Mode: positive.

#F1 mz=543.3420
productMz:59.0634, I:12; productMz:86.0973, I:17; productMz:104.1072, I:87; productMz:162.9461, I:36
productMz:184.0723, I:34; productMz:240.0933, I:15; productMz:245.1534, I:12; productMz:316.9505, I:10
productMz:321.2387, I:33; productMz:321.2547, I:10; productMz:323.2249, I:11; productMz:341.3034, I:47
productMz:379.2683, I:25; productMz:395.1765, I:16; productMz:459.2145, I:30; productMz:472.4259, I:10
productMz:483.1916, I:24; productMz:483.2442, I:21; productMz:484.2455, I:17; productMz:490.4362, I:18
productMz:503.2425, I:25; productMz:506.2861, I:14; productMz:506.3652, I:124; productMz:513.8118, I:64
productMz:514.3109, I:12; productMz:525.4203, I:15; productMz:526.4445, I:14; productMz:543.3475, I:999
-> Low-mass fragments fit 104.1072 C5H14NO+, 86.0973 C5H12N+. Possible markers: 104.1072 (choline). No formula scored well. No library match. RT 2.5 min.

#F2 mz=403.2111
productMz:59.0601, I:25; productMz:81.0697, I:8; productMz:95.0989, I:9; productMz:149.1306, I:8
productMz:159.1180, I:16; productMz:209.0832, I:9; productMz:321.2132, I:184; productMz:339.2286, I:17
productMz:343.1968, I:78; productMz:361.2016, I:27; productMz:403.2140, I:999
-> Mass differences fit C2H2O to 361.2016. Low-mass fragments fit 159.1180 C12H15+, 59.0601 C2H7N2+. No formula scored well. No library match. RT 2.6 min.

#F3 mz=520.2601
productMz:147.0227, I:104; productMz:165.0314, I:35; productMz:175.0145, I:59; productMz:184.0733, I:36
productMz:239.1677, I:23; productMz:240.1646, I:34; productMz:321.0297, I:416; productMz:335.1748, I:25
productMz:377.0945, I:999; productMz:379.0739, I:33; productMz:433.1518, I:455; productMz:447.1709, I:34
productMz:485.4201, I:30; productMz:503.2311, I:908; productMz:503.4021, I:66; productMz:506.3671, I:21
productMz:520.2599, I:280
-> No formula scored well. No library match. RT 2.6 min.

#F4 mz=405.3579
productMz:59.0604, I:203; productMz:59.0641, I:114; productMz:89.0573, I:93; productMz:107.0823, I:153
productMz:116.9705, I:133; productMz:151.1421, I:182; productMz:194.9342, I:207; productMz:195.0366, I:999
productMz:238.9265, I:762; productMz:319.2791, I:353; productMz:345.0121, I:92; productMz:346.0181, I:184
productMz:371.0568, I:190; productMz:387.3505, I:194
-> Mass differences fit H2O to 387.3505. Low-mass fragments fit 59.0604 C2H7N2+. No formula scored well. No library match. RT 2.9 min.

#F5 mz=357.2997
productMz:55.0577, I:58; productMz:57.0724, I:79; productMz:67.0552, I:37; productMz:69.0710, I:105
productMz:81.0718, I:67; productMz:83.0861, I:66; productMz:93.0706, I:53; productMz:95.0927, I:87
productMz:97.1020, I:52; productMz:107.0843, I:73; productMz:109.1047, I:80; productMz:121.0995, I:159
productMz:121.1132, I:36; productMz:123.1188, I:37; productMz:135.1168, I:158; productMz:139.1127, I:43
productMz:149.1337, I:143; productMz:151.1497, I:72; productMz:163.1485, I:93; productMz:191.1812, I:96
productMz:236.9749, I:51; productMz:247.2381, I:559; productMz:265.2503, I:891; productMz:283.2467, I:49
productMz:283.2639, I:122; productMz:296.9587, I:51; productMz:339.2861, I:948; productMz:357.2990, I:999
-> Ion formula C21H41O4+; adduct and structure open. A better scan would help confirm this. RT 3.0 min.

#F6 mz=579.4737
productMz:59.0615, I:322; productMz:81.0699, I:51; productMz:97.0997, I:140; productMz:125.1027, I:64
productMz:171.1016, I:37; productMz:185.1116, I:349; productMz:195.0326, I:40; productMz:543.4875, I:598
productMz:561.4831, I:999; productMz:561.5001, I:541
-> Low-mass fragments fit 81.0699 C6H9+, 59.0615 C2H7N2+. No formula scored well. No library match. RT 3.1 min.

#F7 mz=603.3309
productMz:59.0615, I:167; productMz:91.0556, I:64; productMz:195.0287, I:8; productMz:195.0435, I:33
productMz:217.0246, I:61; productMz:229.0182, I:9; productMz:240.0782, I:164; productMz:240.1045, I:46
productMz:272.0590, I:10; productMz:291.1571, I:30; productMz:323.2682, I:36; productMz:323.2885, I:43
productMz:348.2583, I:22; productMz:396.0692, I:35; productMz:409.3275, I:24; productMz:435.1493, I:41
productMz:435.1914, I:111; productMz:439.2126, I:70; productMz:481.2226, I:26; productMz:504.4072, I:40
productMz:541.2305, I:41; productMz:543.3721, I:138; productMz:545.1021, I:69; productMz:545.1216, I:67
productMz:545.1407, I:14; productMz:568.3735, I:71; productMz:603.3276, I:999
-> Low-mass fragments fit 91.0556 C7H7+, 59.0615 C2H7N2+. Possible markers: 91.0556 (benzyl or tropylium). No formula scored well. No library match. RT 3.2 min.

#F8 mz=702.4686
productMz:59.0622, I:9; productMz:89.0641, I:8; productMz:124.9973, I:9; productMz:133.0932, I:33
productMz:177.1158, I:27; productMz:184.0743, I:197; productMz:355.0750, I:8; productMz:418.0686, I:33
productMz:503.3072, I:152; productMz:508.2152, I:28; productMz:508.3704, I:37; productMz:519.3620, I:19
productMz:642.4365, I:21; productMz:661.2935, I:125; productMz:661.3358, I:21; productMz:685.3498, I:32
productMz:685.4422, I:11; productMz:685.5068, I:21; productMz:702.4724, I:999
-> Tentative composition C37H69NO9P+. RT 3.3 min.

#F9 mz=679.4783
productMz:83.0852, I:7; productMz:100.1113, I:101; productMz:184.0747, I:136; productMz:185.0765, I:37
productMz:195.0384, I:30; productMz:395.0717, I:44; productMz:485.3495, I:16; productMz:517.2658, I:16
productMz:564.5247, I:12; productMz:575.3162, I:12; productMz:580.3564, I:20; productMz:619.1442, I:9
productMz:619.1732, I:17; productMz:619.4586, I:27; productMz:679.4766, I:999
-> Mass differences fit C2H4O2 to 619.4586. Low-mass fragments fit 100.1113 C6H14N+. No formula scored well. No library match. RT 3.4 min.

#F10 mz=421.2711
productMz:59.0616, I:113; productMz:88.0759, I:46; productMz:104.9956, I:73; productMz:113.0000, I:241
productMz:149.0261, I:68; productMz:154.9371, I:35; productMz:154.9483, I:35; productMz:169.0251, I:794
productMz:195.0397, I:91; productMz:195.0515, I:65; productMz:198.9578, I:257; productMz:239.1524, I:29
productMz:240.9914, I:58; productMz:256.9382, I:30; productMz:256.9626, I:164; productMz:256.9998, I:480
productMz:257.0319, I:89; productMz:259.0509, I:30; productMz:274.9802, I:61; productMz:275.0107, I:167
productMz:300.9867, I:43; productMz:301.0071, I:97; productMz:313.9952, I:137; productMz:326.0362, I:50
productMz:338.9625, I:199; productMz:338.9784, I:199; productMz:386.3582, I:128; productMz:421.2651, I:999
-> Low-mass fragments fit 88.0759 C4H10NO+, 59.0616 C2H7N2+. No formula scored well. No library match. RT 3.4 min.

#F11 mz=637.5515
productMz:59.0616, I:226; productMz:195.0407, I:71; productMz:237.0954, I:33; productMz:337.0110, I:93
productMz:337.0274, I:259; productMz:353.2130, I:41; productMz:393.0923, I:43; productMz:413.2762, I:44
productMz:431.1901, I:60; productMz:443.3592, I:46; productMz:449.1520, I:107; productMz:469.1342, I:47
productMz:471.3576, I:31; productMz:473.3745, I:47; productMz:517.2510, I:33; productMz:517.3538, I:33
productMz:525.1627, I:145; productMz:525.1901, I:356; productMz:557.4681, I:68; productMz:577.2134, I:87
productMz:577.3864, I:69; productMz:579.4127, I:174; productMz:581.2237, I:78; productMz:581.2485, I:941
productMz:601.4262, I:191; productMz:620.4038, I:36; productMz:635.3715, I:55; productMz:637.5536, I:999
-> Tentative composition C38H73N2O5+. Another ion of the same compound would help confirm this. RT 3.7 min.

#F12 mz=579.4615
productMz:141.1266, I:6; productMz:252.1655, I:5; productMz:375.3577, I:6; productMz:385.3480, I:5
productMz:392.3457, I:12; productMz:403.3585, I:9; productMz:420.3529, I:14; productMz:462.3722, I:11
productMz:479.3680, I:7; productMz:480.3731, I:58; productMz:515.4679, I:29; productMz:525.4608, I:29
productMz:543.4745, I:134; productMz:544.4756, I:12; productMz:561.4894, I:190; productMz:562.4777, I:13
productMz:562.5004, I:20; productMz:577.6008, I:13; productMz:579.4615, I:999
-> Tentative composition C33H64NaO6+. Another ion of the same compound would help confirm this. RT 4.2 min.

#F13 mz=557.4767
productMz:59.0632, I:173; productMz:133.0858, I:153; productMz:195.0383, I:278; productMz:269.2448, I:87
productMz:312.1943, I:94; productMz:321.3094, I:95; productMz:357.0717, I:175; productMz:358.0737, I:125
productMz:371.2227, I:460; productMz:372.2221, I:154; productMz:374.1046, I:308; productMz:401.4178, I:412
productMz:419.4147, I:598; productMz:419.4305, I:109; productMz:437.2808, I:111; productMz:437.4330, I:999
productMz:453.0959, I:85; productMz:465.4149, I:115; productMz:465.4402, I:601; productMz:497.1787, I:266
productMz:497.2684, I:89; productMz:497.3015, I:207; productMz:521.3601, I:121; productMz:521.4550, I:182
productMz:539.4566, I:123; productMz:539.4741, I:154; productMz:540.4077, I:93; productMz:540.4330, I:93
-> Tentative composition C33H65O6+. Another ion of the same compound would help confirm this. RT 4.3 min.

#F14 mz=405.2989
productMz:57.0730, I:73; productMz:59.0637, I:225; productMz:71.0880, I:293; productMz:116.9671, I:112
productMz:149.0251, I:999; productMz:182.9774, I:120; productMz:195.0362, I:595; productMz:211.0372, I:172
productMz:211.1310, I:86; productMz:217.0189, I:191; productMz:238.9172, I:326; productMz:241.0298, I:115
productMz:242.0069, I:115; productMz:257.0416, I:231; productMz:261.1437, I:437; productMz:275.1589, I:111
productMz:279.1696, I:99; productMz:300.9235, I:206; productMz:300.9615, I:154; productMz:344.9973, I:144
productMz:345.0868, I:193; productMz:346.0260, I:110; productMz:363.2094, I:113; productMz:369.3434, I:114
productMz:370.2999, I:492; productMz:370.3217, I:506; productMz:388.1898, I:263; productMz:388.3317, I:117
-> No formula scored well. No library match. RT 4.4 min.

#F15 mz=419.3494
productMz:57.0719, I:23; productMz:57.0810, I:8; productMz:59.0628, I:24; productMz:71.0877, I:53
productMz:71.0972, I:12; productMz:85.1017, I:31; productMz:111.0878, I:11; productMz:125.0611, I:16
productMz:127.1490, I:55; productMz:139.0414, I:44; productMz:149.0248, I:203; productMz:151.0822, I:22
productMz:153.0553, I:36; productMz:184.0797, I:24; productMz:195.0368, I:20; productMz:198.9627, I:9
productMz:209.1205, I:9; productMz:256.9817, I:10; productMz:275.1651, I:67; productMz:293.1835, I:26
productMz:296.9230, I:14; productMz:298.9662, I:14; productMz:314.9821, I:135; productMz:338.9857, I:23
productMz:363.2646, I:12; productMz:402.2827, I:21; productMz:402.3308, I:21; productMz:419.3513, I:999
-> Tentative composition C27H47O3+. A better scan would help confirm this. RT 4.4 min.

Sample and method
Species: Homo sapiens
This injection: treatment: electroconvulsive therapy; material: blood plasma; time: about 3 weeks, before tenth ECT; clinical group: treatment-resistant depression; method: QTOF positive mode
Title: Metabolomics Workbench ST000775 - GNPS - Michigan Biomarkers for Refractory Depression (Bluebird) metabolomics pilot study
